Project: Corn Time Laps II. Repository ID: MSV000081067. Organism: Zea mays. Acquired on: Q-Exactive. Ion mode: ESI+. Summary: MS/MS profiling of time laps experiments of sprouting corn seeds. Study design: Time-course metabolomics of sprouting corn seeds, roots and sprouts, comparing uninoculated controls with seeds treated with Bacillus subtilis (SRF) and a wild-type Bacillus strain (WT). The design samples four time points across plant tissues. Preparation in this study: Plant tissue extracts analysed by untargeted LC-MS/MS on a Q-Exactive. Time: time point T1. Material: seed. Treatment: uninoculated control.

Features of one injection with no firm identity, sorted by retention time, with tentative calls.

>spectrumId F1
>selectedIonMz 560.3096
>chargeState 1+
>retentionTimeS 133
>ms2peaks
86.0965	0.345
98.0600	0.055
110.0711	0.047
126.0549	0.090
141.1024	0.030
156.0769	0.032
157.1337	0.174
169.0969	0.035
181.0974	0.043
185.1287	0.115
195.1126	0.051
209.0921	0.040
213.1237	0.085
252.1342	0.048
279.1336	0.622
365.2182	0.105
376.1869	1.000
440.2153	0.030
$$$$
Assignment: Fragments with one fitting formula: 157.1337 C8H17N2O+, 86.0965 C5H12N+.

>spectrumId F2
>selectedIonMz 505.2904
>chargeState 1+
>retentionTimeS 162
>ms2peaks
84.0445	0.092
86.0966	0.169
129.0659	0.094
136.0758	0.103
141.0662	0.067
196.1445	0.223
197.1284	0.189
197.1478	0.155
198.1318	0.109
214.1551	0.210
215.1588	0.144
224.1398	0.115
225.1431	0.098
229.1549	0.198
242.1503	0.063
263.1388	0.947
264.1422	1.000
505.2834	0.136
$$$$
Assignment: Fragments with one fitting formula: 141.0662 C6H9N2O2+, 136.0758 C8H10NO+, 129.0659 C5H9N2O2+, 86.0966 C5H12N+, 84.0445 C4H6NO+.

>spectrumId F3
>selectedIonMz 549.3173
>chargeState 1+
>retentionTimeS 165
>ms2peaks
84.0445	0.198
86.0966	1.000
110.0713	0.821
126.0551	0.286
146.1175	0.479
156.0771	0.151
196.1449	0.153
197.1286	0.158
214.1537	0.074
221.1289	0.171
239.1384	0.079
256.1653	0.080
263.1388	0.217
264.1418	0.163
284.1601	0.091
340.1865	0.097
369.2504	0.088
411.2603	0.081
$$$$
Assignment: Fragments with one fitting formula: 126.0551 C6H8NO2+, 110.0713 C5H8N3+, 86.0966 C5H12N+, 84.0445 C4H6NO+.

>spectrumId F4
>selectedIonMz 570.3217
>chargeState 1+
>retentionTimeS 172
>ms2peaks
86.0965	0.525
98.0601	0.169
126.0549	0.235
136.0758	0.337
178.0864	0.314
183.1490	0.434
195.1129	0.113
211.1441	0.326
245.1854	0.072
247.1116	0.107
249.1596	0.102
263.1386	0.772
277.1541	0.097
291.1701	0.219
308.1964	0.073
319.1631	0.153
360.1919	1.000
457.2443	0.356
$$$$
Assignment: Fragments with one fitting formula: 136.0758 C8H10NO+, 98.0601 C5H8NO+, 86.0965 C5H12N+.

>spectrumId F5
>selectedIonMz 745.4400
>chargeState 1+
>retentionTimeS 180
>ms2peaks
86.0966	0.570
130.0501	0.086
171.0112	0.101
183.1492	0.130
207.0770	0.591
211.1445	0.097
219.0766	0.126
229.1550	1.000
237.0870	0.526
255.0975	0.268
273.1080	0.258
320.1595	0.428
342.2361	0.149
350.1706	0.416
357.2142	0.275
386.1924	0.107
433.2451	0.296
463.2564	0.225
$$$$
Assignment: Fragments with one fitting formula: 130.0501 C5H8NO3+, 86.0966 C5H12N+.

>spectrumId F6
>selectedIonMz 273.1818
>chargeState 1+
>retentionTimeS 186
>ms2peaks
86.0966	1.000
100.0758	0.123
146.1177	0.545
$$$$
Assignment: Fragments with one fitting formula: 146.1177 C7H16NO2+, 100.0758 C5H10NO+, 86.0966 C5H12N+. Formula candidates: C13H25N2O4+, score 0.41.

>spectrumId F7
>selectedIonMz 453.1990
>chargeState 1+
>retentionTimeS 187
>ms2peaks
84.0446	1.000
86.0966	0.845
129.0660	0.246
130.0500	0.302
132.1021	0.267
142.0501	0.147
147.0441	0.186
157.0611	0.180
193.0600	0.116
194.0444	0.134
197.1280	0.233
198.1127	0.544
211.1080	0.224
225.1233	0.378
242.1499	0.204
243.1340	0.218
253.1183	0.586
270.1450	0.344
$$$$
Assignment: Fragments with one fitting formula: 157.0611 C6H9N2O3+, 142.0501 C6H8NO3+, 132.1021 C6H14NO2+, 130.0500 C5H8NO3+, 129.0660 C5H9N2O2+, 86.0966 C5H12N+, 84.0446 C4H6NO+.

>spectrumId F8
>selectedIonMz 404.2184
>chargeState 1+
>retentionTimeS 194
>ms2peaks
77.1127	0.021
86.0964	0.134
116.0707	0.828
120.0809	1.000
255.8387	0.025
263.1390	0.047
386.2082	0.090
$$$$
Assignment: Ion C21H30N3O5+, likely [M+H]+ of C21H29N3O5; structure open.
Structure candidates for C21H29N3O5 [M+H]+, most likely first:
0.12 CCC(C)C(NC=O)C(=O)NC(Cc1ccccc1)C(=O)N1CCCC1C(=O)O (in silico)
0.88 something else
Peak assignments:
m/z 386.2082 C21H28N3O4+ (H2O lost)
m/z 263.1390 C14H19N2O3+
m/z 120.0809 C8H10N+
m/z 116.0707 C5H10NO2+
m/z 86.0964 C5H12N+

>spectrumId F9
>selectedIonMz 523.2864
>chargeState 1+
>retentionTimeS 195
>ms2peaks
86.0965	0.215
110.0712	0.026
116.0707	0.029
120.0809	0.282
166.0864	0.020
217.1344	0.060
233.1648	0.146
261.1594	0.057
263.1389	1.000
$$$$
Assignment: Formula candidates: C23H43N2O11+, score 0.53. Under C23H43N2O11+: peaks explained: 263.1389 C14H19N2O3+, 261.1594 C15H21N2O2+, 233.1648 C14H21N2O+, 217.1344 C13H17N2O+, 120.0809 C8H10N+, 86.0965 C5H12N+.

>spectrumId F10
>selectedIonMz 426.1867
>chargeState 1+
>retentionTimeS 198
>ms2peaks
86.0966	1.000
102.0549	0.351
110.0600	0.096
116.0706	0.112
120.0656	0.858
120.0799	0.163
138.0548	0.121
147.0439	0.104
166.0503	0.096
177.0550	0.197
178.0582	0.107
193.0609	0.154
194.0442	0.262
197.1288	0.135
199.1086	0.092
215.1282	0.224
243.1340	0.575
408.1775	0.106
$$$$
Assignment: Mass differences fit H2O to 408.1775. Formula candidates: C19H28N3O8+, score 0.63. Top candidate: [M+H]+ of C19H27N3O8. Under C19H28N3O8+: assigned ions: 408.1775 C19H26N3O7+, 243.1340 C11H19N2O4+, 215.1282 C11H19O4+, 199.1086 C9H15N2O3+, 197.1288 C10H17N2O2+, 194.0442 C9H8NO4+, 193.0609 C9H9N2O3+, 177.0550 C10H9O3+, 166.0503 C8H8NO3+, 147.0439 C9H7O2+, 138.0548 C7H8NO2+, 120.0799 C8H10N+, 120.0656 C4H10NO3+, 116.0706 C5H10NO2+, 110.0600 C6H8NO+, 102.0549 C4H8NO2+, 86.0966 C5H12N+.

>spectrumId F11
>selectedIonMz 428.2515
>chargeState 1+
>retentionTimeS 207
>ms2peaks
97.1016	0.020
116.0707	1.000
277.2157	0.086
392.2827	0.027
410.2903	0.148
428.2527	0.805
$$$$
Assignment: Ion C22H35N3NaO4+, likely [M+Na]+ of C22H35N3O4; structure open. Another ion of the same compound would help confirm this.
Peak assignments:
m/z 428.2527 precursor
m/z 277.2157 C18H29O2+
m/z 116.0707 C5H10NO2+

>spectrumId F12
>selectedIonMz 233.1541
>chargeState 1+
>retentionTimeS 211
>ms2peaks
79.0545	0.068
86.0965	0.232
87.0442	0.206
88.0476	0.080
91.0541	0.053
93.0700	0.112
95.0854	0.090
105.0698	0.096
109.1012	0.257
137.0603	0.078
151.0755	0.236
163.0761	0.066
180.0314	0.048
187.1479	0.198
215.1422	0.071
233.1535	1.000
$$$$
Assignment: Mass differences fit CH2O2 to 187.1479. Fragments with one fitting formula: 137.0603 C8H9O2+, 109.1012 C8H13+, 105.0698 C8H9+, 95.0854 C7H11+, 93.0700 C7H9+, 91.0541 C7H7+, 87.0442 C4H7O2+, 86.0965 C5H12N+, 79.0545 C6H7+.

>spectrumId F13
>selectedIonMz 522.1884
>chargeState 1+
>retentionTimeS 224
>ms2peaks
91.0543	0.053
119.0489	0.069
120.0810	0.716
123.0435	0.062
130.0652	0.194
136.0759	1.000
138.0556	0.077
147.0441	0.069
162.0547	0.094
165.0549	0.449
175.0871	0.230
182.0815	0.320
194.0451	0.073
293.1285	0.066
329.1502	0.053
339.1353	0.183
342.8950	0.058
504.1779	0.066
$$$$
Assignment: Fragments with one fitting formula: 138.0556 C7H8NO2+, 136.0759 C8H10NO+, 130.0652 C9H8N+, 120.0810 C8H10N+, 91.0543 C7H7+.

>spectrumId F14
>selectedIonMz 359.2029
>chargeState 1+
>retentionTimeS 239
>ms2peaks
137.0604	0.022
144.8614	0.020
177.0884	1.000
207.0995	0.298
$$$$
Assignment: Tentative composition C14H27N6O5+. A better scan would help confirm this.
Structure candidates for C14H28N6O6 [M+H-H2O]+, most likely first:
0.30 COCN(CO)c1nc(N(COC)COC)nc(N(COC)COC)n1
0.70 something else
Peak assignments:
m/z 207.0995 C10H13N3O2+•
m/z 177.0884 C7H9N6+

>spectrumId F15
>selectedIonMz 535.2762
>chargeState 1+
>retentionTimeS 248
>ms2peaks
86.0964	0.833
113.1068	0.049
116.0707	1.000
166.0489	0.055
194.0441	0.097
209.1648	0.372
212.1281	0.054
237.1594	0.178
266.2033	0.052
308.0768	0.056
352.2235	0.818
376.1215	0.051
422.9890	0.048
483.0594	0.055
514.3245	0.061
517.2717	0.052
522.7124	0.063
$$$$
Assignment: Fragments with one fitting formula: 116.0707 C5H10NO2+, 86.0964 C5H12N+. Formula candidates: C24H44N2O9P+, score 0.08.

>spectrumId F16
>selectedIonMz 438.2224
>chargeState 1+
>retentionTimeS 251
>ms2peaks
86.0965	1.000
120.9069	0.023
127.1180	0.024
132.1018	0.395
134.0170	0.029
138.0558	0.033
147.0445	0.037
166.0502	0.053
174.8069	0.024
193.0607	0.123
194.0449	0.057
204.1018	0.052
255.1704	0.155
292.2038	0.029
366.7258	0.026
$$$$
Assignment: Fragments with one fitting formula: 86.0965 C5H12N+. Formula candidates: C21H32N3O7+, score 0.14.

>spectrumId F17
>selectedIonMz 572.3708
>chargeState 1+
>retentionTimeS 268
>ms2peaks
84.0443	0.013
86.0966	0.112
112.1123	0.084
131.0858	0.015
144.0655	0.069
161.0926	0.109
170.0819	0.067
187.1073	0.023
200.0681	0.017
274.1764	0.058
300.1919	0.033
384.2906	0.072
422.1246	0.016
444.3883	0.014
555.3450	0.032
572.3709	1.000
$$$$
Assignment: Mass differences fit NH3 to 555.3450. Fragments with one fitting formula: 170.0819 C8H12NO3+, 144.0655 C6H10NO3+, 131.0858 C10H11+, 112.1123 C7H14N+, 86.0966 C5H12N+, 84.0443 C4H6NO+. Formula candidates: C32H50N3O6+, score 0.41.

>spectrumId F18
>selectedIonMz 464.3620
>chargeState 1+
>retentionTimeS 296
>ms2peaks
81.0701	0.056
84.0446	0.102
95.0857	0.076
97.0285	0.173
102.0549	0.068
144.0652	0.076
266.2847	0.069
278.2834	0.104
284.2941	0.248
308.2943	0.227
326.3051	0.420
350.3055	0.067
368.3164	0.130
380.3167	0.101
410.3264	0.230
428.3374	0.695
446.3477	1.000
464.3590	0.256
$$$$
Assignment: Fragments with one fitting formula: 144.0652 C6H10NO3+, 102.0549 C4H8NO2+, 97.0285 C5H5O2+, 95.0857 C7H11+, 84.0446 C4H6NO+, 81.0701 C6H9+.

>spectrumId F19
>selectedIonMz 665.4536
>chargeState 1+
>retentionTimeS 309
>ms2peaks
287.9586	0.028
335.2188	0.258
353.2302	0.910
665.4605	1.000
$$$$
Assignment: Tentative composition C42H64O4P+. The selected precursor is its M+2 isotope peak.

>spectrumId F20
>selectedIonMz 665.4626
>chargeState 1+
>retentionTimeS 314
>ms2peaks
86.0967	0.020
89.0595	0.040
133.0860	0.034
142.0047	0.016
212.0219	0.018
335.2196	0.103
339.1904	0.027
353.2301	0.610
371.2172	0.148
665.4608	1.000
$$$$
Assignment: Fragments with one fitting formula: 133.0860 C6H13O3+, 89.0595 C4H9O2+.

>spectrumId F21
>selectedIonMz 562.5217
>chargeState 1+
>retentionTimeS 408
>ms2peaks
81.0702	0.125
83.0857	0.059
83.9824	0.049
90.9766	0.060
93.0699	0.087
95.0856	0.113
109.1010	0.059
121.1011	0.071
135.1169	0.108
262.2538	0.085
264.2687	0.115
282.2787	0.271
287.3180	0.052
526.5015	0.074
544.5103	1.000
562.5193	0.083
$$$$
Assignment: Mass differences fit H2O to 544.5103. Formula candidates: C36H68NO3+, score 0.78. Top candidate: [M+H]+ of C36H67NO3. Under C36H68NO3+: peaks explained: 544.5103 C36H66NO2+, 282.2787 C18H36NO+, 264.2687 C18H34N+, 262.2538 C18H32N+, 135.1169 C10H15+, 121.1011 C9H13+, 109.1010 C8H13+, 95.0856 C7H11+, 93.0699 C7H9+, 83.0857 C6H11+, 81.0702 C6H9+. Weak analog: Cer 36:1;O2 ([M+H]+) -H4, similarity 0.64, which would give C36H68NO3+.
